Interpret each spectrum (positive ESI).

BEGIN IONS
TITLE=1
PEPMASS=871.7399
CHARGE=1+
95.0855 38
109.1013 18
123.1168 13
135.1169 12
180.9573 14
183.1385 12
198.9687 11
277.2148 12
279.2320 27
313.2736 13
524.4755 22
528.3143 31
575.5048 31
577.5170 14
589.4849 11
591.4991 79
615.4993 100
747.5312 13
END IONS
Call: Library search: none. Formula: undetermined. Small ions: 135.1169 C10H15+, 123.1168 C9H15+, 109.1013 C8H13+, 95.0855 C7H11+. RT = 9.0 min Energy setting: 35.

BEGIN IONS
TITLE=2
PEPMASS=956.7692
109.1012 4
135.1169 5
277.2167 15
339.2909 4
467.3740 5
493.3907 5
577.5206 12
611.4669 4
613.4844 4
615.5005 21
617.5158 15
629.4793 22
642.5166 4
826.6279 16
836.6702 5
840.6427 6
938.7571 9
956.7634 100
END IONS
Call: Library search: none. Formula: undetermined. Losses from the precursor: H2O to 938.7571. Small ions: 135.1169 C10H15+, 109.1012 C8H13+. RT = 9.0 min Energy setting: 35.

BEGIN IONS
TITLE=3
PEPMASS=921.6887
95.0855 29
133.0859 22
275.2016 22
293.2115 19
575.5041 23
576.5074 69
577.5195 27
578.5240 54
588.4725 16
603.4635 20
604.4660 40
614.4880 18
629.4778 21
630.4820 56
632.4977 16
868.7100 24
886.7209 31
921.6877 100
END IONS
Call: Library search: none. Formula: undetermined. Small ions: 95.0855 C7H11+. The spectrum may be mixed. RT = 9.0 min Energy setting: 35.

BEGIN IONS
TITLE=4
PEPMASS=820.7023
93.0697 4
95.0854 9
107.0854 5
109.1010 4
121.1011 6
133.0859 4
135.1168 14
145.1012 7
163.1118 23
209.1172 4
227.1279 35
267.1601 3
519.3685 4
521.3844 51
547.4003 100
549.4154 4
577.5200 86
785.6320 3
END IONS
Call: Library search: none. Formula: undetermined. Small ions: 163.1118 C11H15O+, 145.1012 C11H13+, 135.1168 C10H15+, 121.1011 C9H13+, 95.0854 C7H11+. RT = 9.0 min Energy setting: 35.

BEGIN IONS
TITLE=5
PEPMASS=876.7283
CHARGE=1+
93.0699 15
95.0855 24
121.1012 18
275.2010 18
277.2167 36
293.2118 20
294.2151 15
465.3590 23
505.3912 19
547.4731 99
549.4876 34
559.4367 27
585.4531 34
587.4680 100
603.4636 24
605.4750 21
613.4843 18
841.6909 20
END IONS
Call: Tentative composition C53H98NO8+. RT = 9.0 min Energy setting: 35.
Fragment ions: 93.0699: C7H9+; 95.0855: C7H11+; 121.1012: C9H13+; 275.2010: C18H27O2+; 277.2167: C18H29O2+; 293.2118: C18H29O3+; 465.3590: C28H49O5+; 505.3912: C31H53O5+; 547.4731: C35H63O4+; 549.4876: C35H65O4+; 559.4367: C35H59O5+; 587.4680: C37H63O5+; 603.4636: C37H63O6+; 841.6909: C53H93O7+

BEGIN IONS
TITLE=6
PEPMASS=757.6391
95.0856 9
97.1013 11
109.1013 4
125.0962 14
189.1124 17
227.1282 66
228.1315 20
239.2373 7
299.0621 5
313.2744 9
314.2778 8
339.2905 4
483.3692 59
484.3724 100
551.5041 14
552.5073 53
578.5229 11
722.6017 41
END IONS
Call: Ion formula C44H86NO8+; adduct and structure open. What was isolated is the M+1 isotope of that ion. RT = 9.0 min Energy setting: 35.

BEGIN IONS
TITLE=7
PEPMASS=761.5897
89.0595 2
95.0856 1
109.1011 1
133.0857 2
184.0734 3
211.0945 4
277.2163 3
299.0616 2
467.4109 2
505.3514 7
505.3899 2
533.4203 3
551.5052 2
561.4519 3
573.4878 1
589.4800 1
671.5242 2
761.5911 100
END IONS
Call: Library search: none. Formula: undetermined. Small ions: 109.1011 C8H13+, 95.0856 C7H11+, 89.0595 C4H9O2+. RT = 9.0 min Energy setting: 35.

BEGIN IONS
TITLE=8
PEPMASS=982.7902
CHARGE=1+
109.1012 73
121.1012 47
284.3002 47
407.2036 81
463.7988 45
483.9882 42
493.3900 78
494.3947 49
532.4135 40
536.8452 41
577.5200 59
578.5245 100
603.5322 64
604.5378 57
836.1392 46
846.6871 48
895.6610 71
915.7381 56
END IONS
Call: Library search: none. Formula: undetermined. Small ions: 121.1012 C9H13+, 109.1012 C8H13+. RT = 9.0 min Energy setting: 35.

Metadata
Species: Homo sapiens
Instrument: Obitrap ID-X Tribrid
Sample: method: reversed-phase C18, positive ESI, lipidomics; clinical group: deceased body donor; material: tibial bone; time: 2-10 days (fresh, pre-placement); decomposition stage: Fresh
Dataset: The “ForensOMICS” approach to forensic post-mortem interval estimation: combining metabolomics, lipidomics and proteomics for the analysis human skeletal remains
